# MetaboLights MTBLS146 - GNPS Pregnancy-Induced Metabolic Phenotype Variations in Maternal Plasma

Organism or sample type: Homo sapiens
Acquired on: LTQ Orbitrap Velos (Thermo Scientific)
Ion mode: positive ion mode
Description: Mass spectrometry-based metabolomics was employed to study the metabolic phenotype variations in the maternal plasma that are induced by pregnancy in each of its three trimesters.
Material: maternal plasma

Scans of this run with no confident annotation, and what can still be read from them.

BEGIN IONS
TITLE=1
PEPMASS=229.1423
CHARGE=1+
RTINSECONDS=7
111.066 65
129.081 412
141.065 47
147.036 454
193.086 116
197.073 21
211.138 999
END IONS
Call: Ion formula probably C12H21O4+. A better scan would help confirm this. Some main peaks are unassigned, so the spectrum may be mixed.

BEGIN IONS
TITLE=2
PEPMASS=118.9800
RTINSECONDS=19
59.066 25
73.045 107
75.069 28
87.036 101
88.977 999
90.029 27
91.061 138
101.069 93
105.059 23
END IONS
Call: Likely inorganic or metal-containing ion. A better scan would help confirm this. Confidence 0.78.

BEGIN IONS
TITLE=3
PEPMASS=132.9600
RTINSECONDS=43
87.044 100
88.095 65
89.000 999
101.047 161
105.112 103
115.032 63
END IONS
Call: Likely inorganic or metal-containing ion. A better scan would help confirm this. Confidence 0.78.

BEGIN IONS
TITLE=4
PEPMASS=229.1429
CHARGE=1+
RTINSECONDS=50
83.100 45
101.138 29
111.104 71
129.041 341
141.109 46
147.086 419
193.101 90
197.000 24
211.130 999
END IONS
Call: Ion formula probably C12H21O4+. A better scan would help confirm this.

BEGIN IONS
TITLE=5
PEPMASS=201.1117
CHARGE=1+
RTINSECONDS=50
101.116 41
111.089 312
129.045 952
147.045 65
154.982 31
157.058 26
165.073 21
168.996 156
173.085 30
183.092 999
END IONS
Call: Ion formula probably C10H17O4+. A better scan would help confirm this. Some main peaks are unassigned, so the spectrum may be mixed.

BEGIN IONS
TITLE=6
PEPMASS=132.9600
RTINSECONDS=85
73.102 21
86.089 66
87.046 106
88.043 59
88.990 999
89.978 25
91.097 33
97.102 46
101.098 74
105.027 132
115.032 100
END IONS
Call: Likely inorganic or metal-containing ion. A better scan would help confirm this. Confidence 0.78.

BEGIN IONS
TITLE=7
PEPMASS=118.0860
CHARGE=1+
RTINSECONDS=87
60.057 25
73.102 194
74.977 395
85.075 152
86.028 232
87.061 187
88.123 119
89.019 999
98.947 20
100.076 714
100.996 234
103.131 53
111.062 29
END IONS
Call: Ion formula probably C5H12NO2+. Some main peaks are unassigned, so the spectrum may be mixed.

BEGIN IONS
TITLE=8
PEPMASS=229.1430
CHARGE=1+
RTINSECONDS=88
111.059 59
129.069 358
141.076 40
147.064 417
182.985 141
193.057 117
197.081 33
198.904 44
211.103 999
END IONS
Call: Ion formula probably C12H21O4+. A better scan would help confirm this. Some main peaks are unassigned, so the spectrum may be mixed.

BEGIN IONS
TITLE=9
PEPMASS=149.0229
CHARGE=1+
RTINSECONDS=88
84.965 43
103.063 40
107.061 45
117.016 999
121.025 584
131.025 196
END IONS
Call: Ion formula probably C8H5O3+. A better scan would help confirm this. Some main peaks are unassigned, so the spectrum may be mixed.

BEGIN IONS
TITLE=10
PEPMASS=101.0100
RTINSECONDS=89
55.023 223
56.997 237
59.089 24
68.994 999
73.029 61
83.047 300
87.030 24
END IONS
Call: Likely inorganic or metal-containing ion. A better scan would help confirm this. Confidence 0.78.

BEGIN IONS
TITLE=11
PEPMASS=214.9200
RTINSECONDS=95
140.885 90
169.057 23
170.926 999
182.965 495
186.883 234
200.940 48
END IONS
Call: Likely inorganic or metal-containing ion. Confidence 0.80.

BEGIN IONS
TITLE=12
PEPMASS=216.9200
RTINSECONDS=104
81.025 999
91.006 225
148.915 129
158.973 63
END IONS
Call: Likely inorganic or metal-containing ion. A better scan would help confirm this. Confidence 0.78.

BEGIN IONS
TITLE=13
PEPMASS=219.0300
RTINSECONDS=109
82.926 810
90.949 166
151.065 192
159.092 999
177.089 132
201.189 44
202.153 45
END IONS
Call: Likely inorganic or metal-containing ion. A better scan would help confirm this. Confidence 0.78.

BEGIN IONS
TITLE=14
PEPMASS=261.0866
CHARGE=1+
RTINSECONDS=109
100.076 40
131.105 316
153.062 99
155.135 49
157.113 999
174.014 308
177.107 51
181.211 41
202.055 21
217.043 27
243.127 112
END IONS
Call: Composition C8H18N2NaO4S+; not identified further. A better scan would help confirm this. Some main peaks are unassigned, so the spectrum may be mixed.

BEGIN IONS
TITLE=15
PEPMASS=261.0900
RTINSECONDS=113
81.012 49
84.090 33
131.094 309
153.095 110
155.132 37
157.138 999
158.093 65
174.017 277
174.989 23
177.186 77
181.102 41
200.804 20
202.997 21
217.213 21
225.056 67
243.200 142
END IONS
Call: Composition C8H18N2NaO4S+; not identified further. A better scan would help confirm this. Some main peaks are unassigned, so the spectrum may be mixed.

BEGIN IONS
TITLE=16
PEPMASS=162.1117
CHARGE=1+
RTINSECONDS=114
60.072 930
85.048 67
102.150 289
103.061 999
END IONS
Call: Ion formula probably C7H16NO3+. A better scan would help confirm this. Some main peaks are unassigned, so the spectrum may be mixed.
